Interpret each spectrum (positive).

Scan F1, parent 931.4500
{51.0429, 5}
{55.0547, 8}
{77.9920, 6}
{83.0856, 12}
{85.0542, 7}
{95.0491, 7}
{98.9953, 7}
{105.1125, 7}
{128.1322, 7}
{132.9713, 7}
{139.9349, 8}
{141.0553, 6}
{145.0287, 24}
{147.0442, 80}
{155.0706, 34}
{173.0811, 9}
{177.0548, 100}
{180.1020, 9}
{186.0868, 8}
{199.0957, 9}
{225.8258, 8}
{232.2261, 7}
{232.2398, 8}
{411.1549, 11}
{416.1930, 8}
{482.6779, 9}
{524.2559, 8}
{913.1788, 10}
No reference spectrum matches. Formula: undetermined. Fragments with one fitting formula: 173.0811 C8H13O4+, 155.0706 C8H11O3+, 141.0553 C7H9O3+, 95.0491 C6H7O+, 83.0856 C6H11+, 55.0547 C4H7+. Elutes at 245 s.

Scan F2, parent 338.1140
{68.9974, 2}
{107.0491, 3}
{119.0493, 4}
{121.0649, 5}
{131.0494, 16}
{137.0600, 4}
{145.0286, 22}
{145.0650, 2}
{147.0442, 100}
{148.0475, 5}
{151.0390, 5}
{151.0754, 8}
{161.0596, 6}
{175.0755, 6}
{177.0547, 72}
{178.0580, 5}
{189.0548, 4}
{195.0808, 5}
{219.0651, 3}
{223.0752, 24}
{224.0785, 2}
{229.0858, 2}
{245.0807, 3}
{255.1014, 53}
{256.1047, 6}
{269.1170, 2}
Best ion formula, uncertain: C18H16N3O4+. Confidence 0.59. Elutes at 279 s.
Peak formulas, by exact mass: 255.1014 C16H15O3+ loss of C2HN3O; 223.0752 C15H11O2+; 195.0808 C14H11O+; 189.0548 C11H9O3+; 177.0547 C10H9O3+; 175.0755 C11H11O2+; 161.0596 C10H9O2+; 151.0754 C9H11O2+; 151.0390 C8H7O3+; 147.0442 C9H7O2+; 145.0286 C9H5O2+; 131.0494 C9H7O+; 121.0649 C8H9O+; 119.0493 C8H7O+

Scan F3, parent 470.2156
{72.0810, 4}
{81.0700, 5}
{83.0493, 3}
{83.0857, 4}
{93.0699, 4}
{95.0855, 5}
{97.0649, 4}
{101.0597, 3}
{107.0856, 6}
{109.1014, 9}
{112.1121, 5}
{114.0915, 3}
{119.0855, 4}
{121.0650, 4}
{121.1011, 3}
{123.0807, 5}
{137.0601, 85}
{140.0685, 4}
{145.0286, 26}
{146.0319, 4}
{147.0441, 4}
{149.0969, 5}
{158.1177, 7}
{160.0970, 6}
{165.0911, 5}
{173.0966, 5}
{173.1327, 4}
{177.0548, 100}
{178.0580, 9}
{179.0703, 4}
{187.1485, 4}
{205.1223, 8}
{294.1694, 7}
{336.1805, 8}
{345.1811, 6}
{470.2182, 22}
Best ion formula, uncertain: C26H32NO7+. Confidence 0.72. Elutes at 251 s.
Peak formulas, by exact mass: 470.2182 C26H32NO7+ precursor; 336.1805 C18H26NO5+; 294.1694 C16H24NO4+; 205.1223 C13H17O2+; 177.0548 C10H9O3+; 173.1327 C13H17+; 173.0966 C12H13O+; 165.0911 C10H13O2+; 160.0970 C7H14NO3+; 158.1177 C8H16NO2+; 149.0969 C10H13O+; 147.0441 C9H7O2+; 145.0286 C9H5O2+; 137.0601 C8H9O2+; 123.0807 C8H11O+; 112.1121 C7H14N+; 109.1014 C8H13+; 107.0856 C8H11+; 97.0649 C6H9O+; 95.0855 C7H11+; 93.0699 C7H9+; 83.0857 C6H11+; 81.0700 C6H9+

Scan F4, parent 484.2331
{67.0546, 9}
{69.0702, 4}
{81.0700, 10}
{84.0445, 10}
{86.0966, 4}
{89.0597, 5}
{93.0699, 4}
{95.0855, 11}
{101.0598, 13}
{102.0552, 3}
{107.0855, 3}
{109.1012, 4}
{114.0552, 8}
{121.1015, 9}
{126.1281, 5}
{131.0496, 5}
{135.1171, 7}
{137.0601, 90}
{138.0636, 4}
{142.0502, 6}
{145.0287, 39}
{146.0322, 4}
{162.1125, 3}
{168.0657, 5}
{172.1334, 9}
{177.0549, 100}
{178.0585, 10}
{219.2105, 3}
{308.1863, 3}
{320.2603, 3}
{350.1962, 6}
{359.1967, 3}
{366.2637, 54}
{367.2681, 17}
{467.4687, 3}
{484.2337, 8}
Ion C27H34NO7+, likely [M+H]+ of C27H33NO7; structure open. Confidence 0.73. Elutes at 265 s.
Peak formulas, by exact mass: 484.2337 C27H34NO7+ precursor; 350.1962 C19H28NO5+; 177.0549 C10H9O3+; 172.1334 C9H18NO2+; 168.0657 C8H10NO3+; 145.0287 C9H5O2+; 142.0502 C6H8NO3+; 137.0601 C8H9O2+; 135.1171 C10H15+; 131.0496 C9H7O+; 126.1281 C8H16N+; 121.1015 C9H13+; 114.0552 C5H8NO2+; 109.1012 C8H13+; 101.0598 C5H9O2+; 95.0855 C7H11+; 84.0445 C4H6NO+; 81.0700 C6H9+; 67.0546 C5H7+

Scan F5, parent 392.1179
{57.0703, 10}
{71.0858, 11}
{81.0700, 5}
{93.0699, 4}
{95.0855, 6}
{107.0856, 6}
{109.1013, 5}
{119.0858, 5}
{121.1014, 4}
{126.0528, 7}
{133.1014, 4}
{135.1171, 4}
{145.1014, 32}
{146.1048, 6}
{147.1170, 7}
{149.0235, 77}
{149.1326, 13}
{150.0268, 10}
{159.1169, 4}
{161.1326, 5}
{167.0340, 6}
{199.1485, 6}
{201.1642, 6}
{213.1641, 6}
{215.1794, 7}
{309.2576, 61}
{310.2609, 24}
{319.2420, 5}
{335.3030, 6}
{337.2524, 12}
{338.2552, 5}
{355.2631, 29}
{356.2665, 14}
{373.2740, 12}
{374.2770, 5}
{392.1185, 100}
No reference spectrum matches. Formula: undetermined. Fragments with one fitting formula: 161.1326 C12H17+, 159.1169 C12H15+, 149.1326 C11H17+, 147.1170 C11H15+, 145.1014 C11H13+, 135.1171 C10H15+, 133.1014 C10H13+, 121.1014 C9H13+, 119.0858 C9H11+, 109.1013 C8H13+, 107.0856 C8H11+, 95.0855 C7H11+, 93.0699 C7H9+, 81.0700 C6H9+, 71.0858 C5H11+, 57.0703 C4H9+. Elutes at 281 s.

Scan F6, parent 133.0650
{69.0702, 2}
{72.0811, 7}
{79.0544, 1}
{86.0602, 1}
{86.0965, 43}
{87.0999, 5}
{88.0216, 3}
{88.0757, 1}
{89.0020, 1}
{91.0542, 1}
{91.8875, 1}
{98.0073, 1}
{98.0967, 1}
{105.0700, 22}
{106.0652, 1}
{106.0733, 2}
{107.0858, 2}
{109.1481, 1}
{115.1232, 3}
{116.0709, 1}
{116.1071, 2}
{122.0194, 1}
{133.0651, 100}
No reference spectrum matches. Formula: undetermined. Mass differences fit CO to 105.0700. Fragments with one fitting formula: 105.0700 C8H9+, 86.0965 C5H12N+, 72.0811 C4H10N+. Often a marker: 86.0965 (leucine or isoleucine immonium); isomers are possible. Elutes at 259 s.

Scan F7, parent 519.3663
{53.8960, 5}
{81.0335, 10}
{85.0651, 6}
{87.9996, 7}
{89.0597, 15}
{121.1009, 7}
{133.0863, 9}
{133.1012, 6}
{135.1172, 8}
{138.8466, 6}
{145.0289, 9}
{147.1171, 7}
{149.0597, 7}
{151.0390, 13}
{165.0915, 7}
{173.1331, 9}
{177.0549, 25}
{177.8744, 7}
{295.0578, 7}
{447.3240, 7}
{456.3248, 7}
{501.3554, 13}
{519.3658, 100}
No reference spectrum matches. Tentative formulas, best first: C29H52NaO6+ (score 0.13, explains 78%). Mass differences fit H2O to 501.3554. Fragments with one fitting formula: 173.1331 C13H17+, 165.0915 C10H13O2+, 147.1171 C11H15+, 135.1172 C10H15+, 133.1012 C10H13+, 133.0863 C6H13O3+, 121.1009 C9H13+, 89.0597 C4H9O2+, 85.0651 C5H9O+, 81.0335 C5H5O+. Often a marker: 133.0863 (polyethylene glycol unit), 89.0597 (polyethylene glycol unit); isomers are possible. Elutes at 251 s.

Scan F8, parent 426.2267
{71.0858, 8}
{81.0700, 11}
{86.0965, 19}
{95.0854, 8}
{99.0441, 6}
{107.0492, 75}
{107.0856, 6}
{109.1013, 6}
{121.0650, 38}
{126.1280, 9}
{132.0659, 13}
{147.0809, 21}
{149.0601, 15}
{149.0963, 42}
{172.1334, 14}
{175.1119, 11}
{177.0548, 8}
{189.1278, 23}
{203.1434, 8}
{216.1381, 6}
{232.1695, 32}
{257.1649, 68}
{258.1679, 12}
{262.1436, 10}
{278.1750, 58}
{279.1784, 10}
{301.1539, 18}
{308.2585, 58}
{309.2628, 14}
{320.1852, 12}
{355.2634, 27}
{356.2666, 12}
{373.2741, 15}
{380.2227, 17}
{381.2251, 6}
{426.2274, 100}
Best ion formula, uncertain: C25H32NO5+. This scan alone may not settle the call. Confidence 0.88. Elutes at 263 s.
Peak formulas, by exact mass: 426.2274 C25H32NO5+ precursor; 380.2227 C24H30NO3+ loss of CH2O2; 320.1852 C18H26NO4+; 278.1750 C16H24NO3+; 262.1436 C15H20NO3+; 232.1695 C15H22NO+; 216.1381 C14H18NO+; 203.1434 C14H19O+; 189.1278 C13H17O+; 177.0548 C10H9O3+; 175.1119 C12H15O+; 172.1334 C9H18NO2+; 149.0963 C10H13O+; 149.0601 C9H9O2+; 147.0809 C10H11O+; 132.0659 C5H10NO3+; 126.1280 C8H16N+; 121.0650 C8H9O+; 109.1013 C8H13+; 107.0856 C8H11+; 107.0492 C7H7O+; 99.0441 C5H7O2+; 95.0854 C7H11+; 86.0965 C5H12N+; 81.0700 C6H9+; 71.0858 C5H11+

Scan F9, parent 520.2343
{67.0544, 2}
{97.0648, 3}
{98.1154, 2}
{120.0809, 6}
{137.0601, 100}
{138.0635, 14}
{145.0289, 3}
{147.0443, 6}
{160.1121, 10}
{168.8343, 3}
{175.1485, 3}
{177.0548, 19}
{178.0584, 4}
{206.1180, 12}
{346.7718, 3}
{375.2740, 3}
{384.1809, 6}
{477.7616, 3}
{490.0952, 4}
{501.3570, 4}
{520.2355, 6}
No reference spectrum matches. Formula: undetermined. Fragments with one fitting formula: 160.1121 C11H14N+, 137.0601 C8H9O2+, 120.0809 C8H10N+. Elutes at 262 s.

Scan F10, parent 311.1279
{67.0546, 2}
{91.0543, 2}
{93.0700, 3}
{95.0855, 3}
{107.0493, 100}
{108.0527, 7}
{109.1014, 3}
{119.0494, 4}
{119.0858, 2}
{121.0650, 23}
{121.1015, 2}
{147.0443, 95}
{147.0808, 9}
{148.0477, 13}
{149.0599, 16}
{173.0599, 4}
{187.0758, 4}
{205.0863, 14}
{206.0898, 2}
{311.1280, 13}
[M+H]+ of C19H18O4; best candidate, uncertain: 5-hydroxy-1,7-bis(4-hydroxyphenyl)hepta-4,6-dien-3-one, O=C(C=C(O)C=Cc1ccc(O)cc1)CCc1ccc(O)cc1. Confidence 0.67. Elutes at 269 s.
Peak formulas, by exact mass: 311.1280 C19H19O4+ precursor; 205.0863 C12H13O3+; 149.0599 C9H9O2+; 147.0808 C10H11O+; 147.0443 C9H7O2+; 121.0650 C8H9O+; 107.0493 C7H7O+
Candidates for C19H18O4 [M+H]+, with the chance of each: 5-hydroxy-1,7-bis(4-hydroxyphenyl)hepta-4,6-dien-3-one, O=C(C=C(O)C=Cc1ccc(O)cc1)CCc1ccc(O)cc1 (0.67); O=C1C=C(c2ccc(O)cc2)OC(CCc2ccc(O)cc2)C1 (0.05); not listed (0.28)

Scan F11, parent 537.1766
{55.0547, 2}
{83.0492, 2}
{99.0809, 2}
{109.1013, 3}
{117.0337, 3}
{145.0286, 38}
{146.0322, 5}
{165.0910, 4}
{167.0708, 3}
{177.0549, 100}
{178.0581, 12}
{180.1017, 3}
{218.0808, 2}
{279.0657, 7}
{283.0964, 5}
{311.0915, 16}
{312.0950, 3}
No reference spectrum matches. Tentative formulas, best first: C30H25N4O6+ (score 0.13, explains 94%). Elutes at 245 s.

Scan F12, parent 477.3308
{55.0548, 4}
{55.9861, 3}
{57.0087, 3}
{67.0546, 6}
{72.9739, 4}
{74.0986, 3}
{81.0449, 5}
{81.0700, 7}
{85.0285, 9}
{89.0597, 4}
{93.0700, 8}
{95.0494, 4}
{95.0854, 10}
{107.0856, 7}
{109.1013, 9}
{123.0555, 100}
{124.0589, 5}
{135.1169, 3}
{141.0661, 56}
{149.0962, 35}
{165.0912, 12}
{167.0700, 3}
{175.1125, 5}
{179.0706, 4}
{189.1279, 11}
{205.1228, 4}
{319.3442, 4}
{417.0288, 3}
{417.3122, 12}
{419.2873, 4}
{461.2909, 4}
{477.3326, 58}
Best ion formula, uncertain: C27H45N2O5+. Confidence 0.81. Elutes at 268 s.
Peak formulas, by exact mass: 477.3326 C27H45N2O5+ precursor; 417.3122 C25H41N2O3+ loss of C2H4O2; 189.1279 C13H17O+; 179.0706 C10H11O3+; 175.1125 C12H15O+; 165.0912 C10H13O2+; 149.0962 C10H13O+; 141.0661 C6H9N2O2+; 123.0555 C6H7N2O+; 109.1013 C8H13+; 107.0856 C8H11+; 95.0854 C7H11+; 95.0494 C6H7O+; 93.0700 C7H9+; 85.0285 C4H5O2+; 81.0700 C6H9+; 81.0449 C4H5N2+; 67.0546 C5H7+; 55.0548 C4H7+

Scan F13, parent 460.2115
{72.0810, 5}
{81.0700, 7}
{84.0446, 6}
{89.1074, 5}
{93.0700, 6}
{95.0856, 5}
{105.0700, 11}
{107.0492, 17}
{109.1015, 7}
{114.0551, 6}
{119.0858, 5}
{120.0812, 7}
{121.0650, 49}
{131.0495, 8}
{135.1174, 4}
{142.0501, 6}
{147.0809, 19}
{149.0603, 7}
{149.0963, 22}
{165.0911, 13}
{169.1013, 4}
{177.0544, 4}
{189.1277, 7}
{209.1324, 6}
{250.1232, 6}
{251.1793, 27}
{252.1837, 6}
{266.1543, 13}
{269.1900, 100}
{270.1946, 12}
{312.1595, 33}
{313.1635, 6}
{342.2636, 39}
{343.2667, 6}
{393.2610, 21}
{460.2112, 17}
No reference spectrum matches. Formula: undetermined. Fragments with one fitting formula: 149.0963 C10H13O+, 142.0501 C6H8NO3+, 121.0650 C8H9O+, 120.0812 C8H10N+, 119.0858 C9H11+, 114.0551 C5H8NO2+, 109.1015 C8H13+, 107.0492 C7H7O+, 105.0700 C8H9+, 95.0856 C7H11+, 93.0700 C7H9+, 84.0446 C4H6NO+, 81.0700 C6H9+. Elutes at 266 s.

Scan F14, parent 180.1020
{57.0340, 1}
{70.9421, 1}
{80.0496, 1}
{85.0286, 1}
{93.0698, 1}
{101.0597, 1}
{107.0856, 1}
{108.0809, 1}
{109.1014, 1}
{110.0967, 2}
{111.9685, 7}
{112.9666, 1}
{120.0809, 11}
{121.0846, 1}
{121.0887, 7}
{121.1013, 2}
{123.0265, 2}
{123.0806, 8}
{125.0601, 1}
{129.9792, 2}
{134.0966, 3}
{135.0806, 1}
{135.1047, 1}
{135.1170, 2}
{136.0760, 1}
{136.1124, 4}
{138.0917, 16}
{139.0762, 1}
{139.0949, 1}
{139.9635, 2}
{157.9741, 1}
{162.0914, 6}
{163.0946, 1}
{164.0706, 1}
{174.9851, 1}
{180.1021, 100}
Ion formula C10H14NO2+; adduct and structure open. This scan alone may not settle the call. Confidence 0.98. Elutes at 248 s.
Peak formulas, by exact mass: 180.1021 C10H14NO2+ precursor; 162.0914 C10H12NO+ loss of H2O; 139.0762 C8H11O2+ loss of C2H3N; 138.0917 C8H12NO+ loss of C2H2O; 136.1124 C9H14N+ loss of CO2; 136.0760 C8H10NO+ loss of C2H4O; 135.0806 C9H11O+ loss of CH3NO; 134.0966 C9H12N+ loss of CH2O2; 125.0601 C7H9O2+ loss of C3H5N; 123.0806 C8H11O+ loss of C2H3NO; 121.1013 C9H13+ loss of CHNO2; 121.0887 C8H11N+•; 120.0809 C8H10N+ loss of C2H4O2; 110.0967 C7H12N+ loss of C3H2O2; 109.1014 C8H13+ loss of C2HNO2; 108.0809 C7H10N+ loss of C3H4O2; 107.0856 C8H11+ loss of C2H3NO2; 93.0698 C7H9+ loss of C3H5NO2; 85.0286 C4H5O2+ loss of C6H9N; 80.0496 C5H6N+; 57.0340 C3H5O+

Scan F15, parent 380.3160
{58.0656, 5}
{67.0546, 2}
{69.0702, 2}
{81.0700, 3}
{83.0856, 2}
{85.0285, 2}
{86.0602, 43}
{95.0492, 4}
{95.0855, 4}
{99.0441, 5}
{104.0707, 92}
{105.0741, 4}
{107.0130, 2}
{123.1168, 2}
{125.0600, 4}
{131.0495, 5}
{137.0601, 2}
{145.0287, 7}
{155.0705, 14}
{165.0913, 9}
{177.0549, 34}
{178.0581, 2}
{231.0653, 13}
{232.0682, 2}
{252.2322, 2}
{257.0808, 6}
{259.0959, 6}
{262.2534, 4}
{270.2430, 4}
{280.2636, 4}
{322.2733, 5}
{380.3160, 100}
Ion formula C23H42NO3+; adduct and structure open. This scan alone may not settle the call. Confidence 0.97. Elutes at 271 s.
Peak formulas, by exact mass: 380.3160 C23H42NO3+ precursor; 280.2636 C18H34NO+; 165.0913 C10H13O2+; 155.0705 C8H11O3+; 131.0495 C9H7O+; 125.0600 C7H9O2+; 104.0707 C4H10NO2+; 99.0441 C5H7O2+; 95.0855 C7H11+; 95.0492 C6H7O+; 86.0602 C4H8NO+; 58.0656 C3H8N+

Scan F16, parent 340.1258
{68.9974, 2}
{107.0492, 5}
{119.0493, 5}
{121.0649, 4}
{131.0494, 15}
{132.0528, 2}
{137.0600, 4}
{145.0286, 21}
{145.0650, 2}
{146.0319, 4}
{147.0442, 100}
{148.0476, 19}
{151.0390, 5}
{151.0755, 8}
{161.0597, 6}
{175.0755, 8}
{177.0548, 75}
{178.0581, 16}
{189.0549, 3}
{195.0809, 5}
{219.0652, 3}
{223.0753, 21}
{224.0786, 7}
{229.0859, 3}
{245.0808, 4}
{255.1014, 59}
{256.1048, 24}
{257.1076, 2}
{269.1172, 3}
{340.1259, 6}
[M+H]+ of C20H18O5, probably Demethoxycurcumin, COc1cc(C=CC(=O)CC(=O)C=Cc2ccc(O)cc2)ccc1O. What was isolated is the M+1 isotope of that ion. Confidence 0.80. Elutes at 278 s.
